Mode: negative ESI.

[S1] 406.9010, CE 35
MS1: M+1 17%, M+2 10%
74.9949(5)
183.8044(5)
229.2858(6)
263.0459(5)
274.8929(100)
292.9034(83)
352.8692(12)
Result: Likely inorganic or metal-containing ion. (p = 0.80). RT = 1047 s

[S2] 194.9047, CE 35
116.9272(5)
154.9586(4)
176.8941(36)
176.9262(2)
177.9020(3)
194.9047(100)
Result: Likely inorganic or metal-containing ion. (p = 0.80). RT = 1007 s

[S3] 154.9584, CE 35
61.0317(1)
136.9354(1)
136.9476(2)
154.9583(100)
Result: Likely inorganic or metal-containing ion. This scan alone may not settle the call. (p = 0.78). RT = 1010 s

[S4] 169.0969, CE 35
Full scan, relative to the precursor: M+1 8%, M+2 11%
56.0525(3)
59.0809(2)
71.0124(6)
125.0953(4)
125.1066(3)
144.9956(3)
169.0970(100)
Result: Ion formula C8H13N2O2-; adduct and structure open. This scan alone may not settle the call. RT = 1040 s

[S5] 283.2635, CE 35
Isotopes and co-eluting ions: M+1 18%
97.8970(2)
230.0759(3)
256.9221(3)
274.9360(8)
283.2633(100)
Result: Ion formula C18H35O2-; adduct and structure open. RT = 1007 s

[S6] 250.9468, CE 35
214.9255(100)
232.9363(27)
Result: Likely inorganic or metal-containing ion. (p = 0.80). RT = 977 s

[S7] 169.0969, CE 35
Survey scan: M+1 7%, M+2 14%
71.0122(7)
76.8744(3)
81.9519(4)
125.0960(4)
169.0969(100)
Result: Best ion formula, uncertain: C8H13N2O2-. This scan alone may not settle the call. RT = 1063 s

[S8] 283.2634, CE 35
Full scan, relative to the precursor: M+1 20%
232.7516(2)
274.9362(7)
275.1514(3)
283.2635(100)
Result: Ion formula C18H35O2-; adduct and structure open. RT = 1033 s

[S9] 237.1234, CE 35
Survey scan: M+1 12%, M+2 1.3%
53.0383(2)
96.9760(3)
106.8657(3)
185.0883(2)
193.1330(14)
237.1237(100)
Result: Ion formula C12H17N2O3-; adduct and structure open. This scan alone may not settle the call. RT = 1057 s

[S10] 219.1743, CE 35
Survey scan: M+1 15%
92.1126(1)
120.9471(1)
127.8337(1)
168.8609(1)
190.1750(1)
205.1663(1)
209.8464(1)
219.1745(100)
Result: Best ion formula, uncertain: C15H23O-. This scan alone may not settle the call. RT = 1020 s

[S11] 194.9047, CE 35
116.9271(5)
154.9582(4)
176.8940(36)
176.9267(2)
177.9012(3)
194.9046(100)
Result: Likely inorganic or metal-containing ion. (p = 0.80). RT = 983 s

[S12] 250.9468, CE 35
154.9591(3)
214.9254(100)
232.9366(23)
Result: Likely inorganic or metal-containing ion. (p = 0.80). RT = 1027 s

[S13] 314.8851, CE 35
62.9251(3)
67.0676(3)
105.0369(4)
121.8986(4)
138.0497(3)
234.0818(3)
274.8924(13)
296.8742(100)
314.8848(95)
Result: Likely inorganic or metal-containing ion. (p = 0.65). RT = 1040 s

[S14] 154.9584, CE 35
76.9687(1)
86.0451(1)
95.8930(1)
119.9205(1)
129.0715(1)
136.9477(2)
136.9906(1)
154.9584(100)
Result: Likely inorganic or metal-containing ion. This scan alone may not settle the call. (p = 0.78). RT = 1063 s

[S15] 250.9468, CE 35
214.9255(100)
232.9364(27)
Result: Likely inorganic or metal-containing ion. (p = 0.80). RT = 1053 s

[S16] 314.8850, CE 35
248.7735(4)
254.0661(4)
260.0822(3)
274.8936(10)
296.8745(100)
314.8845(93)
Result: Likely inorganic or metal-containing ion. (p = 0.65). RT = 1066 s

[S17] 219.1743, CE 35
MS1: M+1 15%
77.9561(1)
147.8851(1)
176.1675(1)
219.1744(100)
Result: Best ion formula, uncertain: C15H23O-. RT = 997 s

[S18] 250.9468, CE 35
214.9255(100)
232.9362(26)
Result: Likely inorganic or metal-containing ion. (p = 0.80). RT = 1004 s

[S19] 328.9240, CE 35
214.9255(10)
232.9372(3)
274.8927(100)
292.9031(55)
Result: Likely inorganic or metal-containing ion. (p = 0.80). RT = 1030 s

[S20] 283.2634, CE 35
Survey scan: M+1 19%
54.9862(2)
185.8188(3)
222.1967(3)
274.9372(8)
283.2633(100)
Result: Ion formula C18H35O2-; adduct and structure open. RT = 1060 s

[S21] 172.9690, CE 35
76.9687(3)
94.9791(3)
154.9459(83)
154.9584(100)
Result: Likely inorganic or metal-containing ion. (p = 0.80) The spectrum may be mixed. RT = 1060 s

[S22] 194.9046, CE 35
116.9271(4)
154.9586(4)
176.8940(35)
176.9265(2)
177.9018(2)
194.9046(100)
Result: Likely inorganic or metal-containing ion. (p = 0.80). RT = 1030 s

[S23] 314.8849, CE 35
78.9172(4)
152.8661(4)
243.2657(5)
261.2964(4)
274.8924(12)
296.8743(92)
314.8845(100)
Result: Likely inorganic or metal-containing ion. (p = 0.65). RT = 1014 s

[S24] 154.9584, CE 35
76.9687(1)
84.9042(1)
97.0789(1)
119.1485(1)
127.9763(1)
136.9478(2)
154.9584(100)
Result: Likely inorganic or metal-containing ion. (p = 0.65). RT = 1037 s

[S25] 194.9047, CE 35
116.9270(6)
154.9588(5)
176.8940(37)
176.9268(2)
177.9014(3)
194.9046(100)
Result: Likely inorganic or metal-containing ion. (p = 0.80). RT = 1053 s

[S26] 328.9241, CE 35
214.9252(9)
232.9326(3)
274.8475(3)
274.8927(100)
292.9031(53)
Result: Likely inorganic or metal-containing ion. (p = 0.80). RT = 1007 s

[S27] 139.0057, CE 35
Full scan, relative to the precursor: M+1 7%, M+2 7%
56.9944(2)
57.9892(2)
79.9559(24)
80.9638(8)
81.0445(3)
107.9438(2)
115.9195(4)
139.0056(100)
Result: Likely inorganic or metal-containing ion. This scan alone may not settle the call. (p = 0.78). RT = 994 s

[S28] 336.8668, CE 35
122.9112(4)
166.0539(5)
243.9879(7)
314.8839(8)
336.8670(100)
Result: Likely inorganic or metal-containing ion. (p = 0.65). RT = 1040 s

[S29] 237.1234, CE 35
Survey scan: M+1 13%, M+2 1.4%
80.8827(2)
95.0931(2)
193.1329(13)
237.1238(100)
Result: Best ion formula, uncertain: C12H17N2O3-. This scan alone may not settle the call. RT = 1024 s

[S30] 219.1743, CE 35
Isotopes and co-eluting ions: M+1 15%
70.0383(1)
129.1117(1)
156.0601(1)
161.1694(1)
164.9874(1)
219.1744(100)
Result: Best ion formula, uncertain: C15H23O-. RT = 1070 s

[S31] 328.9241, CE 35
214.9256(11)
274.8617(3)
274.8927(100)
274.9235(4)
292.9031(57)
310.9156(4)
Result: Likely inorganic or metal-containing ion. (p = 0.80). RT = 1056 s

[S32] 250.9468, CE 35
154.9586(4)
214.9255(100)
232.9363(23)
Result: Likely inorganic or metal-containing ion. (p = 0.80). RT = 1076 s

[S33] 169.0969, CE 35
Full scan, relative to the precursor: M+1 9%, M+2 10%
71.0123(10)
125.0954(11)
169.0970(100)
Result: Ion formula C8H13N2O2-; adduct and structure open. This scan alone may not settle the call. RT = 1013 s

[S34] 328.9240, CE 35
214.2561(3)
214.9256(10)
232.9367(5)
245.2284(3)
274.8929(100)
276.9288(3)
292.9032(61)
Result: Likely inorganic or metal-containing ion. (p = 0.80). RT = 980 s

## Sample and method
Source: Mus musculus
Mass spectrometer: Thermo Q Exactive Orbitrap
Genotype: wild type
Material: placenta
Method: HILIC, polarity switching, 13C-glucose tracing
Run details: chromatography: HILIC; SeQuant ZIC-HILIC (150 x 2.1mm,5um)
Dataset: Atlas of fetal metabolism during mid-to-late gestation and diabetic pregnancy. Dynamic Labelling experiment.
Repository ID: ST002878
